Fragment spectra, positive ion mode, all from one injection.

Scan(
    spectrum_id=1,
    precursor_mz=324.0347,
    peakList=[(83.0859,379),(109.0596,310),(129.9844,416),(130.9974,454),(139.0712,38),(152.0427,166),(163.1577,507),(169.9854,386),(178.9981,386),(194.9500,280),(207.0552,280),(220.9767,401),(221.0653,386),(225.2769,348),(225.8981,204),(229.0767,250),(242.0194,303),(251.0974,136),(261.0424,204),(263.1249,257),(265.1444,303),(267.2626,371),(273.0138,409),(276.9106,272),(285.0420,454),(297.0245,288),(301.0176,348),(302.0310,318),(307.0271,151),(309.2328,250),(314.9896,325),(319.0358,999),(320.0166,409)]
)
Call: Neutral losses: HCN to 297.0245. Small ions: 83.0859 C6H11+. It comes off at 1.3 min.

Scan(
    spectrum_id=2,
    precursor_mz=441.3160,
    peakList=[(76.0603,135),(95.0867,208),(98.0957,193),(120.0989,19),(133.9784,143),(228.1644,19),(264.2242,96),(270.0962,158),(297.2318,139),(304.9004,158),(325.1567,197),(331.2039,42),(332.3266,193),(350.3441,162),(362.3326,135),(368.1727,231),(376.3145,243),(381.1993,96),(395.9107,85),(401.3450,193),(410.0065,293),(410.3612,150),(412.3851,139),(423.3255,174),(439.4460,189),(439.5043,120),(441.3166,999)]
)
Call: Small ions: 98.0957 C6H12N+, 95.0867 C7H11+. It comes off at 8.1 min.

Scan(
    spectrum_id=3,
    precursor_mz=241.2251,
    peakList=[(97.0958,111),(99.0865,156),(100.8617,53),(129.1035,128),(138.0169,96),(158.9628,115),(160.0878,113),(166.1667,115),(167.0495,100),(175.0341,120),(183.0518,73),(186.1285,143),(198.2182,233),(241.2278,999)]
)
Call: Neutral losses: HNCO to 198.2182. It comes off at 9.5 min.

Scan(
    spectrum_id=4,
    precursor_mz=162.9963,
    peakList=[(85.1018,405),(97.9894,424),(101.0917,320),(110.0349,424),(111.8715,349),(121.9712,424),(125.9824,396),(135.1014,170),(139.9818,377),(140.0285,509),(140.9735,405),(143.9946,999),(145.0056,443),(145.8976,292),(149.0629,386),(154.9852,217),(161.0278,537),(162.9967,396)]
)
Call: No confident match or formula. It comes off at 4.7 min.

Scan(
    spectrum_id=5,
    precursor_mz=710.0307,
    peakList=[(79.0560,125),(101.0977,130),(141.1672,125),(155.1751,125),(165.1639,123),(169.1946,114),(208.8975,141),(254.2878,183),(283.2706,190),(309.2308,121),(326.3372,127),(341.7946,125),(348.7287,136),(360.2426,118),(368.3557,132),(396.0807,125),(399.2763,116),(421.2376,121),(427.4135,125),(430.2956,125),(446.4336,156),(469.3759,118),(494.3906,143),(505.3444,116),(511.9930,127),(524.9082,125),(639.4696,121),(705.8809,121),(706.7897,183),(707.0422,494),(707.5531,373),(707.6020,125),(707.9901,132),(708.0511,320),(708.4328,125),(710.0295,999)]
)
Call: Small ions: 169.1946 C12H25+, 101.0977 C6H13O+. It comes off at 8.3 min.

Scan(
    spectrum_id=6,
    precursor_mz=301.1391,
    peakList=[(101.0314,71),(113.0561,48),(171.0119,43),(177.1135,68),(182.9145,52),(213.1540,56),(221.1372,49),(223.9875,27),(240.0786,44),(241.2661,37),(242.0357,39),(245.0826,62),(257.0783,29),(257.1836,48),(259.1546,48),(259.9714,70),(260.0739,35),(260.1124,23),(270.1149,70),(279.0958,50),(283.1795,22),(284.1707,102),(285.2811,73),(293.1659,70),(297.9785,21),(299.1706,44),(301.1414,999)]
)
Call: Tentative composition C16H22NaO4+. This ion alone may not settle the call. It comes off at 6.4 min.

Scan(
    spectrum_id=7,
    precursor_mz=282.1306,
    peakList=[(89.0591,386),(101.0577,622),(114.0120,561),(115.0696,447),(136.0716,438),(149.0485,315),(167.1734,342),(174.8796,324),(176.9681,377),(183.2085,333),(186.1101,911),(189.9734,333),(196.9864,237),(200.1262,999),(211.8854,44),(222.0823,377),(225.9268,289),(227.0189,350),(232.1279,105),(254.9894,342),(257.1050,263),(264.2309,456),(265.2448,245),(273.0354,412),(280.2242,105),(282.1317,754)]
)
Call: Neutral losses: C6H10O4 to 136.0716. Small ions: 89.0591 C4H9O2+. Commonly read as 89.0591 (polyethylene glycol unit), though other structures fit. It comes off at 3.5 min.

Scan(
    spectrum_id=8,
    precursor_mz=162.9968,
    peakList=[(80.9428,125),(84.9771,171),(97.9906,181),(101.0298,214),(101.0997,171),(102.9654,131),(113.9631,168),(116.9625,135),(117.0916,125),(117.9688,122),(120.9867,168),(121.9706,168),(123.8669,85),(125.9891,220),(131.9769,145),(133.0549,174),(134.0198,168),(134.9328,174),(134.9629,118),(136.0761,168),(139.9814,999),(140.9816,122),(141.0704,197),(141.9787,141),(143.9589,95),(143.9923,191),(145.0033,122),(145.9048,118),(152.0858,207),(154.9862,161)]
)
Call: Neutral losses: C2H2O to 120.9867. It comes off at 3.0 min.

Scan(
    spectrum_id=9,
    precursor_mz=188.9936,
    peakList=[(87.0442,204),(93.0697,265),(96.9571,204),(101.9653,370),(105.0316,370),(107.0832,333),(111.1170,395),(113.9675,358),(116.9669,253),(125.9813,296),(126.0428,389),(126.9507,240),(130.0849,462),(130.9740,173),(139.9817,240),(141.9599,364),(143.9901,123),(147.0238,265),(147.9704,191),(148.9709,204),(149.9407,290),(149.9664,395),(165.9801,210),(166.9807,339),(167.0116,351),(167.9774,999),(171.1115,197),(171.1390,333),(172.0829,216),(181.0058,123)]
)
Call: Unassigned. It comes off at 2.8 min.

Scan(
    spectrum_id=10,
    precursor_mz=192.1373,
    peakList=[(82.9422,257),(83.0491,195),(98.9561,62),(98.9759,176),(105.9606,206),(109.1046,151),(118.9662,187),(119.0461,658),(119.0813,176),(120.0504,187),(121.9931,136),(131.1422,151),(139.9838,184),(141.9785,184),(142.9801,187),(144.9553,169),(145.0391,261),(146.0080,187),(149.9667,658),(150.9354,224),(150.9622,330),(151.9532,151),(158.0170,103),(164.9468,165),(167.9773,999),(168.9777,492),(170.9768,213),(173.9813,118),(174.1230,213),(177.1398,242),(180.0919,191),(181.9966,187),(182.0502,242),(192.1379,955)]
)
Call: Tentative composition C12H18NO+. This scan alone may not settle the call. Much of the strong signal is not assigned to this ion. It comes off at 3.2 min.

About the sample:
Organism: Pan troglodytes
Acquired on: maXis
Preparation in this study: Skin swabs extracted; C18 reversed-phase LC-MS/MS, positive mode, maXis qTOF.
Material: skin swab
Method: C18 reversed-phase, positive mode, maXis
Data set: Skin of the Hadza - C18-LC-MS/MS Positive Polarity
